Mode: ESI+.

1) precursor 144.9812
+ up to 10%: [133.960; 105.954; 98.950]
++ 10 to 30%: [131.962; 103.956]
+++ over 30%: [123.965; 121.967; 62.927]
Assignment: Reads as inorganic or metal-containing ion. Confidence 0.80. RT = 15.4 min

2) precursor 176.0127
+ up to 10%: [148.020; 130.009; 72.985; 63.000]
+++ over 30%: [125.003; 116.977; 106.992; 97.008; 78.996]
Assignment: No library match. Ranked ion formulas (unconfirmed): C4H6N3O3S+ 0.47. RT = 15.9 min

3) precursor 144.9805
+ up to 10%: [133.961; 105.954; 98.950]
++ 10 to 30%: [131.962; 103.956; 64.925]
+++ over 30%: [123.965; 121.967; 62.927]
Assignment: Reads as inorganic or metal-containing ion. Confidence 0.80. RT = 15.5 min

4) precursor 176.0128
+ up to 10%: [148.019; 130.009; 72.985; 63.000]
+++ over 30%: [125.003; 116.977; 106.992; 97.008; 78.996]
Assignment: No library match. Ranked ion formulas (unconfirmed): C4H6N3O3S+ 0.40. RT = 15.9 min

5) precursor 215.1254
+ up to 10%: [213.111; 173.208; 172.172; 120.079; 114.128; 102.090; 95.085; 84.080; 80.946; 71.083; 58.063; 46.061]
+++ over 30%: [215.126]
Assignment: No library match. No confident formula. Small ions: 84.080 C5H10N+. RT = 15.4 min

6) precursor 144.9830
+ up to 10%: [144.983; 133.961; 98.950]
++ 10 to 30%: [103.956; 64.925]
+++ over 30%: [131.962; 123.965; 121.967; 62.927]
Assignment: Reads as inorganic or metal-containing ion. Confidence 0.80. RT = 15.4 min

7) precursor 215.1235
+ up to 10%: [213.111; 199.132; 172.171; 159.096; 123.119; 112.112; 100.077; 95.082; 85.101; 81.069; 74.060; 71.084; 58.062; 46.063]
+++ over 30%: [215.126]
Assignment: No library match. No confident formula. Small ions: 100.077 C5H10NO+, 85.101 C6H13+. RT = 15.3 min

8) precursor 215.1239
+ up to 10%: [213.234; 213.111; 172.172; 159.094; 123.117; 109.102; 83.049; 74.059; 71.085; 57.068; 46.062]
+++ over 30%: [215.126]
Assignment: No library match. No confident formula. Small ions: 109.102 C8H13+, 71.085 C5H11+. RT = 15.5 min

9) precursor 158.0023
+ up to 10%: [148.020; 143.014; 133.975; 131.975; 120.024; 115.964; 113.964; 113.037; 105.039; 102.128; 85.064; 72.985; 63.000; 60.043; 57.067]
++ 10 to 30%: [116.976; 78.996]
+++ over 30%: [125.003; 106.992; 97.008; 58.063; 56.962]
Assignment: Likely calcium adduct ion: CaC8H6O+. Confidence 0.63. RT = 15.9 min

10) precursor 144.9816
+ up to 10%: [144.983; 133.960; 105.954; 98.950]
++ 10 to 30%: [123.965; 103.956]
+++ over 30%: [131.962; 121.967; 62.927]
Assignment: Reads as inorganic or metal-containing ion. Confidence 0.80. RT = 15.5 min

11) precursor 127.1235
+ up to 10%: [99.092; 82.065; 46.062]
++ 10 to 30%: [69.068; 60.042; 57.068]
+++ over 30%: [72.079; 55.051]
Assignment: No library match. No confident formula. Small ions: 99.092 C5H11N2+, 82.065 C5H8N+. RT = 15.3 min

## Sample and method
Species: Taonia atomaria
MS platform: LCMS-qTOF
Preparation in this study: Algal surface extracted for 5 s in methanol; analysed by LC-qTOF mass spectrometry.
Run details: material: algal surface extract; extract: methanol, 5 s surface dip
Study: Taonia atomaria EMPREINTES project
MassIVE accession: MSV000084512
